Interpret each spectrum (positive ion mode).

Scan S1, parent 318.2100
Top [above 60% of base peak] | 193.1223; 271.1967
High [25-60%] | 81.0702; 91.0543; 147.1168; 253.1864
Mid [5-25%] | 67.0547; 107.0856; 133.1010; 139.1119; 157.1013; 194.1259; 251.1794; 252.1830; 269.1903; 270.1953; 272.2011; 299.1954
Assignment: Formula candidates: C16H32NO3S+, score 0.35. By mass alone: 139.1119 C9H15O+, 107.0856 C8H11+, 91.0543 C7H7+, 81.0702 C6H9+, 67.0547 C5H7+. Often a marker: 91.0543 (benzyl or tropylium); isomers are possible. RT = 276 s

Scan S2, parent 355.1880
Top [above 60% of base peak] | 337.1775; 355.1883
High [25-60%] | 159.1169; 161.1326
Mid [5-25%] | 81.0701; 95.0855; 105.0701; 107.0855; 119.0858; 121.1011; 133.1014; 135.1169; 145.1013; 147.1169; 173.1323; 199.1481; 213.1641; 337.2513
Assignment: Likely formula C20H28O4 ([M+Na]+, ion C20H28NaO4+). RT = 274 s.
Annotated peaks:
81.0701 C6H9+
95.0855 C7H11+
105.0701 C8H9+
107.0855 C8H11+
119.0858 C9H11+
121.1011 C9H13+
133.1014 C10H13+
135.1169 C10H15+
145.1013 C11H13+
147.1169 C11H15+
159.1169 C12H15+
161.1326 C12H17+
173.1323 C13H17+
199.1481 C15H19+
213.1641 C16H21+
337.1775 C20H26NaO3+
355.1883 precursor

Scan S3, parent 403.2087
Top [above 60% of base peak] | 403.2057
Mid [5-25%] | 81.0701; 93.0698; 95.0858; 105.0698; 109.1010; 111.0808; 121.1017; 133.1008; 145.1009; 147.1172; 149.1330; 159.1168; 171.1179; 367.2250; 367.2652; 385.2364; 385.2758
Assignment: By mass alone: 159.1168 C12H15+, 149.1330 C11H17+, 147.1172 C11H15+, 145.1009 C11H13+, 133.1008 C10H13+, 121.1017 C9H13+, 111.0808 C7H11O+, 109.1010 C8H13+, 105.0698 C8H9+, 95.0858 C7H11+, 93.0698 C7H9+, 81.0701 C6H9+. RT = 272 s

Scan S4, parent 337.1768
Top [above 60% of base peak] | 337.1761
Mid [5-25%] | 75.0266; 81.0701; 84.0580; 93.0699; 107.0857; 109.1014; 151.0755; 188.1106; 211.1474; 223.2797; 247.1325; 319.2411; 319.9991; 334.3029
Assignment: Tentative composition C20H26NaO3+. A better scan would help confirm this. RT = 277 s.
Annotated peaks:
81.0701 C6H9+
93.0699 C7H9+
107.0857 C8H11+
109.1014 C8H13+
151.0755 C9H11O2+
211.1474 C16H19+
247.1325 C15H19O3+
337.1761 precursor
Candidates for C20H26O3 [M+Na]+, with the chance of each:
Estradiol acetate, CC(=O)Oc1ccc2c(c1)CCC1C2CCC2(C)C(O)CCC12: 0.12
none of these: 0.88

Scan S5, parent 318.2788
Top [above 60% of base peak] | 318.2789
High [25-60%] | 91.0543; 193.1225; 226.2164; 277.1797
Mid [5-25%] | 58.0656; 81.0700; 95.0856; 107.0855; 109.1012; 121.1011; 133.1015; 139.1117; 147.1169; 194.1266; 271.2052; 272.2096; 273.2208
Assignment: Tentative composition C21H36NO+. RT = 274 s.
Annotated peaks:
58.0656 C3H8N+
81.0700 C6H9+
91.0543 C7H7+
95.0856 C7H11+
107.0855 C8H11+
109.1012 C8H13+
121.1011 C9H13+
133.1015 C10H13+
139.1117 C9H15O+
147.1169 C11H15+
226.2164 C14H28NO+
273.2208 C19H29O+
318.2789 precursor

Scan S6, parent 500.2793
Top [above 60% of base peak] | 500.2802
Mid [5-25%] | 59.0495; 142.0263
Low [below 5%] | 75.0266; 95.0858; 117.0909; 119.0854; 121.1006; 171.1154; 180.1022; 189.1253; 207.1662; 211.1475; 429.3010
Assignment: Likely formula C27H43NO4S ([M+Na]+, ion C27H43NNaO4S+). Another ion of the same compound would help confirm this. RT = 276 s.
Annotated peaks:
59.0495 C3H7O+
75.0266 C3H7S+
95.0858 C7H11+
117.0909 C6H13O2+
119.0854 C9H11+
121.1006 C9H13+
142.0263 C7H5NNaO+
180.1022 C10H14NO2+
189.1253 C11H18NaO+
211.1475 C16H19+
429.3010 C27H41O4+
500.2802 precursor

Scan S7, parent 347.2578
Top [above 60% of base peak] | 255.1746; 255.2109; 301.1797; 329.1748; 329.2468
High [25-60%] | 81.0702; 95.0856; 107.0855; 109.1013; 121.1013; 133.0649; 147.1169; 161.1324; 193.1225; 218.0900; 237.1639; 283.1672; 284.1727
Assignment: Likely formula C22H34O3 ([M+H]+, ion C22H35O3+). RT = 275 s.
Annotated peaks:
81.0702 C6H9+
95.0856 C7H11+
107.0855 C8H11+
109.1013 C8H13+
121.1013 C9H13+
133.0649 C9H9O+
147.1169 C11H15+
161.1324 C12H17+
193.1225 C12H17O2+
255.2109 C19H27+
329.2468 C22H33O2+
Candidates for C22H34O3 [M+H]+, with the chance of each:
CC1C(=O)OC2CC3C4CCC5CC(O)CCC5(C)C4CCC3(C)C21: 0.10
3Beta-Hydroxy-23,24-Bisnorchol-5-Enic Acid, CC(C(=O)O)C1CCC2C3CC=C4CC(O)CCC4(C)C3CCC12C: 0.05
none of these: 0.85

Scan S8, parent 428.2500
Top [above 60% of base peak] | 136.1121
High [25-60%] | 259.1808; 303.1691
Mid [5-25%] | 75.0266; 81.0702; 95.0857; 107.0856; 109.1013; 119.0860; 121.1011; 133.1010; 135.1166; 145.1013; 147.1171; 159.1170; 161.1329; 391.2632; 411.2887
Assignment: By mass alone: 161.1329 C12H17+, 159.1170 C12H15+, 147.1171 C11H15+, 145.1013 C11H13+, 136.1121 C9H14N+, 135.1166 C10H15+, 133.1010 C10H13+, 121.1011 C9H13+, 119.0860 C9H11+, 109.1013 C8H13+, 107.0856 C8H11+, 95.0857 C7H11+, 81.0702 C6H9+. RT = 276 s

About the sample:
Source: Rattus norvegicus
Mass spectrometer: Q Exactive
Preparation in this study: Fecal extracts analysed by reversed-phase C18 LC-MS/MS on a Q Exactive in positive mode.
Material: feces
Treatment: prebiotic diet
Setting: chronic disruption of rhythms
Dataset: ONR Primary - Rat - fecal
MassIVE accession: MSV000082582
